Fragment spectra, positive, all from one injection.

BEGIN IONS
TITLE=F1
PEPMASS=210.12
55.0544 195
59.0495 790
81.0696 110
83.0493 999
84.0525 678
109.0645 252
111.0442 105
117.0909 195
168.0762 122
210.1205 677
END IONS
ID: Best ion formula, uncertain: C12H17O3+. What was isolated is the M+1 isotope of that ion. Confidence 0.76. Retention time: 3.8 min.

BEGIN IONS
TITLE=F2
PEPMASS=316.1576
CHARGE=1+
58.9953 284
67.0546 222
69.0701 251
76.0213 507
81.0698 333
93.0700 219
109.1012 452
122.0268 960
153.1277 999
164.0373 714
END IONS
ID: Low-mass fragments fit 153.1277 C10H17O+, 109.1012 C8H13+, 93.0700 C7H9+, 81.0698 C6H9+, 69.0701 C5H9+, 67.0546 C5H7+. No formula scored well. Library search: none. Retention time: 3.8 min.

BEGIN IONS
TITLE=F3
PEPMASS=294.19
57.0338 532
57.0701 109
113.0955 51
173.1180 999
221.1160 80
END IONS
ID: Low-mass fragments fit 57.0701 C4H9+, 57.0338 C3H5O+. No formula scored well. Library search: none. Retention time: 3.8 min.

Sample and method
Sample origin: Homo sapiens
Instrument: Q Exactive
Preparation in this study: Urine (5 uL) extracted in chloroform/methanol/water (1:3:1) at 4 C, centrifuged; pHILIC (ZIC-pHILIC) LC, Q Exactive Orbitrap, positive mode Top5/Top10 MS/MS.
Clinical group: resistant hypertension patients
Smoking: NonSmoker
Method: pHILIC, Q Exactive, positive mode MS/MS
Material: urine
Extract: chloroform/methanol/water (1:3:1)
Dataset: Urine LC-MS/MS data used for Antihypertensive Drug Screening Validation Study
